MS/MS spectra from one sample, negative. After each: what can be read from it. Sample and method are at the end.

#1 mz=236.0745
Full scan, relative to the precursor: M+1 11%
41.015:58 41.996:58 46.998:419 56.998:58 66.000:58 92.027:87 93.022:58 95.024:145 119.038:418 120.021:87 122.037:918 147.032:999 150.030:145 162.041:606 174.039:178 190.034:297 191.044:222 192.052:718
Neutral losses: C2H6O to 190.034. By mass alone: 56.998 C2HO2-. Formula: undetermined. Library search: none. Retention time: 4.0 min.

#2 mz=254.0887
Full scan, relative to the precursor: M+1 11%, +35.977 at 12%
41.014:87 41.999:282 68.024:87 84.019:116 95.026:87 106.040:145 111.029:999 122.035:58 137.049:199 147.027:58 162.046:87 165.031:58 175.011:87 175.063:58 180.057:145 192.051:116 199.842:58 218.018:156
Tentative composition C9H12N5O4-. A better scan would help confirm this. Some main peaks are unassigned, so the spectrum may be mixed. Retention time: 4.0 min.

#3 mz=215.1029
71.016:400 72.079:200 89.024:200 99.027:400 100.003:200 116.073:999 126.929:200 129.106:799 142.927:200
The ion is C9H15N2O4-. A better scan would help confirm this. Some main peaks are unassigned, so the spectrum may be mixed. Retention time: 4.0 min.

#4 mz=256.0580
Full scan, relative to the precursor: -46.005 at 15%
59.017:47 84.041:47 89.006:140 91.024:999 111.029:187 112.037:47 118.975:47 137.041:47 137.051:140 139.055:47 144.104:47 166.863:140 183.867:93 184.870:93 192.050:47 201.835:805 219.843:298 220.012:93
Tentative composition C8H15ClNO6-. A better scan would help confirm this. Some main peaks are unassigned, so the spectrum may be mixed. Retention time: 4.0 min.

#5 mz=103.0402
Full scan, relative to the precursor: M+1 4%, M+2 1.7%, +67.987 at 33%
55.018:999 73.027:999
Ion C4H7O3-, likely [M-H]- of C4H8O3; structure open. A better scan would help confirm this. (p = 0.91). Retention time: 4.0 min.
Candidates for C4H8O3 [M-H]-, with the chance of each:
3-Hydroxyisobutyric acid, CC(CO)C(=O)O, p=0.43
but-2-ene-1,2,3-triol, CC(O)=C(O)CO, p=0.08
2-(hydroxymethyl)oxetan-2-ol, OCC1(O)CCO1, p=0.05
4-Hydroxybutyric acid, O=C(O)CCCO, p=0.04
none of these, p=0.40
Peak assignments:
55.018 C3H3O- (CH4O2 lost)

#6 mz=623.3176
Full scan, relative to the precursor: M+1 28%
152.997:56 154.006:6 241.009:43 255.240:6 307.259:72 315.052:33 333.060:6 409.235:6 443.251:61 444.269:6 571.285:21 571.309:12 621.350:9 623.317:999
The ion is C29H52O12P-. Retention time: 4.0 min.

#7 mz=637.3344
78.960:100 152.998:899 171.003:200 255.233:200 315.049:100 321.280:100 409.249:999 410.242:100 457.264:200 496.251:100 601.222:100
The ion is C30H54O12P-. A better scan would help confirm this. Retention time: 4.0 min.

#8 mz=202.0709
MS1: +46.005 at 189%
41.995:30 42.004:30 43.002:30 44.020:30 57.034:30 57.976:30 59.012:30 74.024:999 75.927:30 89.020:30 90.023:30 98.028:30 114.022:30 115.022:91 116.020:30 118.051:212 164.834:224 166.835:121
Tentative composition C8H12NO5-. (p = 0.59). Retention time: 4.0 min.
Peak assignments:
74.024 C2H4NO2-
118.051 C4H8NO3- (C4H4O2 lost)

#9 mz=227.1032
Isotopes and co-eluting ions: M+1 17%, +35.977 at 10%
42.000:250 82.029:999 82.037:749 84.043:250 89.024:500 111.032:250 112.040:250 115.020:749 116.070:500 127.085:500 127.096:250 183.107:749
Tentative composition C10H15N2O4-. Retention time: 4.0 min.

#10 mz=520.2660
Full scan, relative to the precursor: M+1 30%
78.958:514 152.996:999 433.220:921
Probably LPS 18:2, C24H44NO9P, as [M-H]-. (p = 0.81). Retention time: 4.0 min.
Peak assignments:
78.958 O3P-
152.996 C3H6O5P-

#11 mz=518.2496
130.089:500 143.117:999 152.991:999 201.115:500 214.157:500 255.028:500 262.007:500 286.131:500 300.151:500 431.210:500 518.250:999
The ion is C22H42NNaO9P-. Class: Glycerophospholipids. Another ion of the same compound would help confirm this. (p = 0.98) The spectrum may be mixed. Retention time: 4.0 min.
Peak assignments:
214.157 C13H21NNa-
286.131 C13H20NO6-
518.250 C22H42NNaO9P- precursor

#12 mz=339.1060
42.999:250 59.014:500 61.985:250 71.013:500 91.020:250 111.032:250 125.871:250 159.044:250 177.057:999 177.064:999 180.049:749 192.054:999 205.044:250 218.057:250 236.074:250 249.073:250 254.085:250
By mass alone: 71.013 C3H3O2-, 59.014 C2H3O2-. Formula: undetermined. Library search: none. The spectrum may be mixed. Retention time: 4.0 min.

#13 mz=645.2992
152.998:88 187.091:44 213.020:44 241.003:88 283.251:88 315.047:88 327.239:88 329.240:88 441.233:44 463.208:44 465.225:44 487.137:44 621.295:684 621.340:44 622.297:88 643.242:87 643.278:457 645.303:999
Tentative composition C29H51NaO12P-. Another ion of the same compound would help confirm this. Some main peaks are unassigned, so the spectrum may be mixed. Retention time: 4.0 min.

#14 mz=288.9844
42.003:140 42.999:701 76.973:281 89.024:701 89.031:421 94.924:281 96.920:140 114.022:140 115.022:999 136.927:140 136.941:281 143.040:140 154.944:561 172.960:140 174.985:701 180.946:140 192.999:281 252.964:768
Reads as inorganic or metal-containing ion. A better scan would help confirm this. (p = 0.71). Retention time: 4.0 min.

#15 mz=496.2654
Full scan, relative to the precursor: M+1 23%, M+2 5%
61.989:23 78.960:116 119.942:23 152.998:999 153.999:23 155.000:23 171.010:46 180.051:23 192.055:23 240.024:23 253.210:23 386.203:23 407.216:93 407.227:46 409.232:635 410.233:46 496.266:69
Probably LPS 16:0, C22H44NO9P, as [M-H]-. (p = 0.85). Retention time: 4.0 min.
Peak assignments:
78.960 O3P-
496.266 C22H43NO9P- precursor

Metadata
Sample origin: Homo sapiens
Acquired on: ABI Sciex 6600 TripleTOF
Preparation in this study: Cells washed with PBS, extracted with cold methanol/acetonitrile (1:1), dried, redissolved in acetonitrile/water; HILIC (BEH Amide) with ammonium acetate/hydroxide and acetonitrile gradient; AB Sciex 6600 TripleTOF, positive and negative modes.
Run details: strain: PLC/PRF/5 (PLC) hepatocellular carcinoma cell line; genotype: wild type; material: Cultured cells; chromatography: HILIC; ACQUITY UPLC BEH Amide (100 x 2.1mm,1.7um)
Dataset: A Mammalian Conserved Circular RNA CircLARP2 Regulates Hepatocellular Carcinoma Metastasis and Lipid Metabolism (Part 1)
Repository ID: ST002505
